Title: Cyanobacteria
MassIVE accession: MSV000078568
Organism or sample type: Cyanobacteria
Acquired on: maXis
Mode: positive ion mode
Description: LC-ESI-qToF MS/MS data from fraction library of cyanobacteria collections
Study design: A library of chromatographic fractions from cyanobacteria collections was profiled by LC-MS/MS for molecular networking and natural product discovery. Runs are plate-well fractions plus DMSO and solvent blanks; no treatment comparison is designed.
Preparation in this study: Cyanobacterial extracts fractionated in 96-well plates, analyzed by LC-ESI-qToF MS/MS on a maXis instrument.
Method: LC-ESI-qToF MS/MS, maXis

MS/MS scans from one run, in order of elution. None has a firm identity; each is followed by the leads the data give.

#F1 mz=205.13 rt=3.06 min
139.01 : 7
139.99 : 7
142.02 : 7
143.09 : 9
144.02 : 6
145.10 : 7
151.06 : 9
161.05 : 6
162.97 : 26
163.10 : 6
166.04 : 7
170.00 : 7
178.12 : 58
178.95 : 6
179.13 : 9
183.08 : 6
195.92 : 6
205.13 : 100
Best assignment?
Composition C10H18N2NaO+; not identified further. This scan alone may not settle the call.

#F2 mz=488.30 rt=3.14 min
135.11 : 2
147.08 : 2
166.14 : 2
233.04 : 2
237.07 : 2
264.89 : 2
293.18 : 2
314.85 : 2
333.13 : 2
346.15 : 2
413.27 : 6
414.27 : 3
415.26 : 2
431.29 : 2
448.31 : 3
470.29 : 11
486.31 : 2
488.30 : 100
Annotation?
Tentatively glycocholic acid, CC(CCC(=O)NCC(=O)O)C1CCC2C3C(O)CC4CC(O)CCC4(C)C3CC(O)C12C or a related isomer (C26H43NO6, [M+Na]+). Class: Steroids and steroid derivatives.

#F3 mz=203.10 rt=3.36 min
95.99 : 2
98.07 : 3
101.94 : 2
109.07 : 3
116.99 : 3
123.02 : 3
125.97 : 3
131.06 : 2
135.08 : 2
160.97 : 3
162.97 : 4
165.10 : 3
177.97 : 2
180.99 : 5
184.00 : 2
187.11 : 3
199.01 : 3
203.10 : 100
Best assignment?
Ion formula probably C11H16NaO2+. Another ion of the same compound would help confirm this.

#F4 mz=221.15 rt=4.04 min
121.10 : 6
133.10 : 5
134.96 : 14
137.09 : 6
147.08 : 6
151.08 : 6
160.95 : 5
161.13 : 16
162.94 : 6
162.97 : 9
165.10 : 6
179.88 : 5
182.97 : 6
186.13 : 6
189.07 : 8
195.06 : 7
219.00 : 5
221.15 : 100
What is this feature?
Ion formula probably C14H21O2+.

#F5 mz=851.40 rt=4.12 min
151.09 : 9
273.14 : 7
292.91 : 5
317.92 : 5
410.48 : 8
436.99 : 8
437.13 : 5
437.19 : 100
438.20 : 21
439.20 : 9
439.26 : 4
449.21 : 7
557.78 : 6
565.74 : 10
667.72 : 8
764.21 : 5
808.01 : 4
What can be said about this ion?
Ion formula probably C48H60NaO12+.

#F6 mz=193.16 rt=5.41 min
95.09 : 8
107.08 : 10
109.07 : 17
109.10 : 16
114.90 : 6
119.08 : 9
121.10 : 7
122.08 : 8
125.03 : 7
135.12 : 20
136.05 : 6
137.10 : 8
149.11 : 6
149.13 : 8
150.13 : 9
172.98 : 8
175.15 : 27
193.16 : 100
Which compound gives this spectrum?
Ion formula probably C13H21O+.

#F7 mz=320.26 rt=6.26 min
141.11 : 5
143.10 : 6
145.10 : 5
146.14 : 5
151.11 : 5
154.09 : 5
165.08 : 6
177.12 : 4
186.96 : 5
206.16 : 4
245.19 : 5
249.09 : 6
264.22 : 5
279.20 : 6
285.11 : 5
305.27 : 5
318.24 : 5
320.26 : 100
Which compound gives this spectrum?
Ion formula probably C20H34NO2+. This scan alone may not settle the call.

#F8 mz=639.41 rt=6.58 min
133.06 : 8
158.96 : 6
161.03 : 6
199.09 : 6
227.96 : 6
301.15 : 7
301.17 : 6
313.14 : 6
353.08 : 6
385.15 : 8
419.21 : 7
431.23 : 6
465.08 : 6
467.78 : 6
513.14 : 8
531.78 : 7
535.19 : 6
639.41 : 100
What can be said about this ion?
Ion formula probably C33H60NaO10+. Another ion of the same compound would help confirm this.

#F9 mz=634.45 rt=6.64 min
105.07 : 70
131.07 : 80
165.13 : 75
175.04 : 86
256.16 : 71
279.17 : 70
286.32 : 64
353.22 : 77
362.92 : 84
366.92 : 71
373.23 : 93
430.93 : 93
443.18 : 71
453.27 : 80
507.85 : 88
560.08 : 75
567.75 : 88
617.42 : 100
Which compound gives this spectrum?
Ion formula probably C33H64NO10+. This scan alone may not settle the call.

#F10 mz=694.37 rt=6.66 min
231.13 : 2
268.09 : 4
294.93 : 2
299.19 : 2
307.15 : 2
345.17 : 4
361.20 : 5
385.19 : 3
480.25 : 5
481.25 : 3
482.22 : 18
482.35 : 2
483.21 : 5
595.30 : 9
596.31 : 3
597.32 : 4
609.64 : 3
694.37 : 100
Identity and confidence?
[M+Na]+ of C36H53N3O9; probably palmyramide A, CCCC1OC(=O)C(C(C)C)N=C(O)C(C(C)C)N(C)C(=O)C2CCCN2C(=O)C(Cc2ccccc2)OC(=O)C(C)OC(=O)C1(C)C or a near isomer.
Possible structures for C36H53N3O9 [M+Na]+ (probability): palmyramide A, CCCC1OC(=O)C(C(C)C)N=C(O)C(C(C)C)N(C)C(=O)C2CCCN2C(=O)C(Cc2ccccc2)OC(=O)C(C)OC(=O)C1(C)C: 0.43; other: 0.57

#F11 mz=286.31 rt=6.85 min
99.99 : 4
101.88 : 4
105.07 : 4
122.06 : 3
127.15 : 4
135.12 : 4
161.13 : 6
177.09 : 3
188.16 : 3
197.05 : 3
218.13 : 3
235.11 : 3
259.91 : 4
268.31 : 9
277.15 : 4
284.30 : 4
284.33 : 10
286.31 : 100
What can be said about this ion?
Ion formula probably C18H40NO+. This scan alone may not settle the call.

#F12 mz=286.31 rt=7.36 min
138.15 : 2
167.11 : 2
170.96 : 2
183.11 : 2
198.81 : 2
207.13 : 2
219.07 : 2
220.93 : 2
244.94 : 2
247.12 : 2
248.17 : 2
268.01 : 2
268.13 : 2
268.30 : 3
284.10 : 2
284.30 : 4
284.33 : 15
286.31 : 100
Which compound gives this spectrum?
Ion formula probably C18H40NO+.

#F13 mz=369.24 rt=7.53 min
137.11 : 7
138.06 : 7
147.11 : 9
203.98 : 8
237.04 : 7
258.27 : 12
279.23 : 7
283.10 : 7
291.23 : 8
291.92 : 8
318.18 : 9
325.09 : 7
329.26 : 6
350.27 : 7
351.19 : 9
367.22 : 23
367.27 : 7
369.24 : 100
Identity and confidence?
Composition C22H34NaO3+; not identified further. This scan alone may not settle the call.

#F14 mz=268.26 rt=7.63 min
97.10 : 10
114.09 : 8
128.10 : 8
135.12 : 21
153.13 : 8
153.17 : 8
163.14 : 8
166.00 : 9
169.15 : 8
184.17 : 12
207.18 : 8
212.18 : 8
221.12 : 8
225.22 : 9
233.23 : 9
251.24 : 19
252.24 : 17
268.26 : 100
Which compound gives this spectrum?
Ion formula probably C17H34NO+.

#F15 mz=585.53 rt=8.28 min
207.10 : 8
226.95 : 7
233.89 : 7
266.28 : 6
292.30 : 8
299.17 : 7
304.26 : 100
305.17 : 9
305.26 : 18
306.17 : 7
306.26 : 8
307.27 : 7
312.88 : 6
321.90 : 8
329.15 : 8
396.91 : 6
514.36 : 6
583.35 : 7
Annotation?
Tentatively the lipid FA 18:1 amide (C18H35NO, [2M+Na]+). Another ion of the same compound would help confirm this.

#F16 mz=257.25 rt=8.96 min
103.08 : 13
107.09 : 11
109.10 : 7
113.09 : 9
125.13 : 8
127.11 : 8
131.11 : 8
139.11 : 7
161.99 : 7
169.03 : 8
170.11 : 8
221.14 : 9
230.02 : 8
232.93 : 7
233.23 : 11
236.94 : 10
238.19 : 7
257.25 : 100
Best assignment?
Ion formula probably C16H33O2+.

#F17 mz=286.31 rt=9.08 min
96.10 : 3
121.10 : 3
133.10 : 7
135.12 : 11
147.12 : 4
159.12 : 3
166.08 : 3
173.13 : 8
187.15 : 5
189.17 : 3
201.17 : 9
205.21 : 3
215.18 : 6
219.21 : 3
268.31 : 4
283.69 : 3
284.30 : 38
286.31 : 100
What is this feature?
Ion formula probably C18H40NO+.

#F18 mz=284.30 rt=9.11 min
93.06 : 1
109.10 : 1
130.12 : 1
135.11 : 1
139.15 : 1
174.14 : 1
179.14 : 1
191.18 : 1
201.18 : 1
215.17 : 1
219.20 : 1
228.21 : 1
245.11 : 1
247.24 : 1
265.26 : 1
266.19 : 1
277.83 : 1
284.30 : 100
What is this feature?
Ion formula probably C18H38NO+.

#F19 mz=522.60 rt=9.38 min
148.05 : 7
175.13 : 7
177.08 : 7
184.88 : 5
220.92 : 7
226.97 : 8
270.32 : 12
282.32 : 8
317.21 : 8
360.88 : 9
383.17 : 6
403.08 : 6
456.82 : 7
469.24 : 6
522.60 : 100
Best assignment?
Ion formula probably C36H76N+. This scan alone may not settle the call.

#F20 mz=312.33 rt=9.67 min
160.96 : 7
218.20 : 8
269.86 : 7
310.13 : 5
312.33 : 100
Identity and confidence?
Ion formula probably C20H42NO+. This scan alone may not settle the call.

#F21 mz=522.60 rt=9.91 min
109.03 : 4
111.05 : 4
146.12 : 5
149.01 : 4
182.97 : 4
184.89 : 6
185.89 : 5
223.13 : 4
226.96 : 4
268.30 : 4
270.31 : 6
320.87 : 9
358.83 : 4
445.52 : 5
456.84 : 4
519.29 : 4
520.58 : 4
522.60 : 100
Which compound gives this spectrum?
Ion formula probably C36H76N+. This scan alone may not settle the call.

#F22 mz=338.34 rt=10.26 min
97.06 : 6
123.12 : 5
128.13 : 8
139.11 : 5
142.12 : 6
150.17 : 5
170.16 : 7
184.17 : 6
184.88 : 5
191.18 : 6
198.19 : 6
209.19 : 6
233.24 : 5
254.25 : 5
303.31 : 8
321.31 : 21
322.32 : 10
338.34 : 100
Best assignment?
Likely formula C22H43NO ([M+H]+, ion C22H44NO+).

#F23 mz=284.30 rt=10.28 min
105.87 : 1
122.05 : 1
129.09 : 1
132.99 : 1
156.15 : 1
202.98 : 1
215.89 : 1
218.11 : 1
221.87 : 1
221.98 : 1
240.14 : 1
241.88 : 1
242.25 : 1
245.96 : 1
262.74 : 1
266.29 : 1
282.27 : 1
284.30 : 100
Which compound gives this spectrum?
Ion formula probably C18H38NO+.

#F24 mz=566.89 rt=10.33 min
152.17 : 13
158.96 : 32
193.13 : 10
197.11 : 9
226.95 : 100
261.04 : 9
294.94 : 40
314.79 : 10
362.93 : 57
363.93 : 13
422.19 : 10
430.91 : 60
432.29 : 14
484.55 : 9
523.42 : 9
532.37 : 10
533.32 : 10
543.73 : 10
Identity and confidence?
Likely inorganic or metal-containing ion. This scan alone may not settle the call.

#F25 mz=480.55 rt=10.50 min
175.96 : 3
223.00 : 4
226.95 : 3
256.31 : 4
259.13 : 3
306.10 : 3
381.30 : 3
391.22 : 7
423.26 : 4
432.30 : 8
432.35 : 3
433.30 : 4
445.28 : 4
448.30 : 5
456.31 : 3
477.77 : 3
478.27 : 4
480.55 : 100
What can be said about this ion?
Ion formula probably C33H70N+. This scan alone may not settle the call.
